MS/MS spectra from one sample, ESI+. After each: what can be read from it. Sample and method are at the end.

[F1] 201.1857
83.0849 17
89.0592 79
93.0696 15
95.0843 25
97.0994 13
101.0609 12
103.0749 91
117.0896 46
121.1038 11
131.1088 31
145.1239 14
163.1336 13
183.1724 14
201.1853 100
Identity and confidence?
Precursor loses C4H8 to 145.1239. Assigned ions: 103.0749 C5H11O2+, 93.0696 C7H9+, 83.0849 C6H11+. Likely formula C12H24O2 ([M+H]+, ion C12H25O2+). (p = 0.78). Retention 5.6 min.
Chance of each structure for C12H24O2 [M+H]+: 26% Dodecanoic acid, CCCCCCCCCCCC(=O)O; 12% Methyl undecanoate, CCCCCCCCCCC(=O)OC; 6% Decyl acetate, CCCCCCCCCCOC(C)=O; 56% not listed

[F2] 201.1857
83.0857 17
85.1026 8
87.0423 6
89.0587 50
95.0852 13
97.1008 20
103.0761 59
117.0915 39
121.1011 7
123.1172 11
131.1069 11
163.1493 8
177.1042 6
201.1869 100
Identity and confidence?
Small ions: 117.0915 C6H13O2+, 103.0761 C5H11O2+, 97.1008 C7H13+. Retention 5.6 min.

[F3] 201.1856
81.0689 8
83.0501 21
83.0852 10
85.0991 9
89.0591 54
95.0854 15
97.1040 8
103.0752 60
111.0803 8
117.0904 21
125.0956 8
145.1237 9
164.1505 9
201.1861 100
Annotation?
Precursor loses C4H8 to 145.1237. Fragment formulas: 117.0904 C6H13O2+, 103.0752 C5H11O2+, 83.0501 C5H7O+. Likely formula C12H24O2 ([M+H]+, ion C12H25O2+). (p = 0.95). Retention 5.6 min.
Chance of each structure for C12H24O2 [M+H]+: 30% Dodecanoic acid, CCCCCCCCCCCC(=O)O; 70% not listed

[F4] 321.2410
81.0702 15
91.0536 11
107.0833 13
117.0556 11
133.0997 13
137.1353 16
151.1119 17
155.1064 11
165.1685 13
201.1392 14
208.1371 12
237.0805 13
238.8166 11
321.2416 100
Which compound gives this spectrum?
Assigned ions: 155.1064 C9H15O2+, 151.1119 C10H15O+, 117.0556 C5H9O3+, 91.0536 C7H7+, 81.0702 C6H9+. Ion formula probably C18H34NaO3+. Retention 5.5 min.

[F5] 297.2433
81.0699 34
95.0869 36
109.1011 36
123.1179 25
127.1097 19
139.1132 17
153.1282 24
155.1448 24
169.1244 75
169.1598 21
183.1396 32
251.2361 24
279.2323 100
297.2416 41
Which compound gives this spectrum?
Precursor loses H2O to 279.2323. Composition C18H33O3+; not identified further. A better scan would help confirm this. (p = 0.97). Retention 5.7 min.

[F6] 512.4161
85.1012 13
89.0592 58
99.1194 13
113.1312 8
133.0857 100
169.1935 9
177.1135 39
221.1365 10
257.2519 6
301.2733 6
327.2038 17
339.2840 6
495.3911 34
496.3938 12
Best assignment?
Likely formula C26H54O8 ([M+NH4]+, ion C26H58NO8+). A better scan would help confirm this. (p = 0.76). Retention 5.7 min.
Chance of each structure for C26H54O8 [M+NH4]+: 39% Dodecylheptaglycol, CCCCCCCCCCCCOCCOCCOCCOCCOCCOCCOCCO; 61% not listed

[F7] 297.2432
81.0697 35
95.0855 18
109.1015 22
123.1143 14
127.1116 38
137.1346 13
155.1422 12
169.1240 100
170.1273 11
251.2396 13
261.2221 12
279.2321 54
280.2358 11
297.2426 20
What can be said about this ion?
Precursor loses H2O to 279.2321, 2 H2O to 261.2221. Composition C18H33O3+; not identified further. (p = 1.00). Retention 5.7 min.

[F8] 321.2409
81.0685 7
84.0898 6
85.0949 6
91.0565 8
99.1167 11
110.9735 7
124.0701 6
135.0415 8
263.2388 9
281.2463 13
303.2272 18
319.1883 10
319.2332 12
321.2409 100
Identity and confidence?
Ion formula probably C18H34NaO3+. This ion alone may not settle the call. Retention 5.6 min.

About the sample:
Organism or sample type: Homo sapiens
MS platform: maXis
Sample: clinical group: rotavirus vaccine responder; material: stool; recent antibiotic use: <6 months; extract: ethanol extraction
Title: CMI - UVA Fecal Metabolomics 10.11.2018
Repository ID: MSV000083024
